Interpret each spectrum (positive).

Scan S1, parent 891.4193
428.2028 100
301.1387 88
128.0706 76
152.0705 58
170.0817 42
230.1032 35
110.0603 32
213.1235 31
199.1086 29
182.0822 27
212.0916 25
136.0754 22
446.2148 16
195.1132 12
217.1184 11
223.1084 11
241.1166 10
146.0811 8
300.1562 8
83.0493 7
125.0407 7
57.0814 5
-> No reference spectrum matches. No formula scored well. By mass alone: 152.0705 C8H10NO2+, 146.0811 C6H12NO3+, 136.0754 C8H10NO+, 128.0706 C6H10NO2+, 110.0603 C6H8NO+, 83.0493 C5H7O+. Observed at 3.3 min.

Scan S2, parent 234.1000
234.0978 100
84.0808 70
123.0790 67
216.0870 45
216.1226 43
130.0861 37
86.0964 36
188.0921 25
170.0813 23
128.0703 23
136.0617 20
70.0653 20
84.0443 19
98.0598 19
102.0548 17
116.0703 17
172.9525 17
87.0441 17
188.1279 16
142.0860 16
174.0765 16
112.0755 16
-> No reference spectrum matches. No formula scored well. By mass alone: 142.0860 C7H12NO2+, 136.0617 C5H6N5+, 130.0861 C6H12NO2+, 128.0703 C6H10NO2+, 116.0703 C5H10NO2+, 112.0755 C6H10NO+, 102.0548 C4H8NO2+, 98.0598 C5H8NO+, 87.0441 C4H7O2+, 86.0964 C5H12N+, 84.0808 C5H10N+, 84.0443 C4H6NO+, 70.0653 C4H8N+. Observed at 0.3 min.

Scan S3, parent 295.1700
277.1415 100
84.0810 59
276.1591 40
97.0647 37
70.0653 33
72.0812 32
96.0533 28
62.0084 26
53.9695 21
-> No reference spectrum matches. No formula scored well. By mass alone: 97.0647 C6H9O+, 84.0810 C5H10N+, 72.0812 C4H10N+, 70.0653 C4H8N+. Observed at 2.8 min.

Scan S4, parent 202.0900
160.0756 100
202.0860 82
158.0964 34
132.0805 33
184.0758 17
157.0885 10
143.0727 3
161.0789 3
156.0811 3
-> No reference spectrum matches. No formula scored well. Observed at 2.3 min.

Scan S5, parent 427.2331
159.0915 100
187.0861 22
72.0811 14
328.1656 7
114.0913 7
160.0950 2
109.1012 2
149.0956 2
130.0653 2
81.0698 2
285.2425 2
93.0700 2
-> Best ion formula, uncertain: C23H31N4O4+. Observed at 5.6 min.
Assigned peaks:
  m/z 72.0811 C4H10N+
  m/z 114.0913 C6H12NO+
  m/z 159.0915 C10H11N2+
  m/z 187.0861 C11H11N2O+
  m/z 328.1656 C18H22N3O3+

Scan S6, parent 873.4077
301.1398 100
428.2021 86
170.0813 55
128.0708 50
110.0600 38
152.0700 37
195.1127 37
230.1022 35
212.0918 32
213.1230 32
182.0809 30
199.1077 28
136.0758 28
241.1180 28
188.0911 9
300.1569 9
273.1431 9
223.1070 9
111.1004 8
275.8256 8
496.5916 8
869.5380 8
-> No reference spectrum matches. No formula scored well. By mass alone: 170.0813 C8H12NO3+, 136.0758 C8H10NO+, 128.0708 C6H10NO2+, 110.0600 C6H8NO+. Observed at 3.4 min.

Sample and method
Sample origin: Mus musculus
Acquired on: Q Exactive
Preparation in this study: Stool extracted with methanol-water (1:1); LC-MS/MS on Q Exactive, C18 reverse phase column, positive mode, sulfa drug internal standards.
Extract: methanol-water (1:1)
Latitude and longitude as deposited: 42.06 N, 87.67 W
Sleep: ad libitum
Treatment: MV
Method: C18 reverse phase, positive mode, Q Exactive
Material: stool
Time: post stress
Strain: C57BL/6N
Title: ONR Primary - Stool
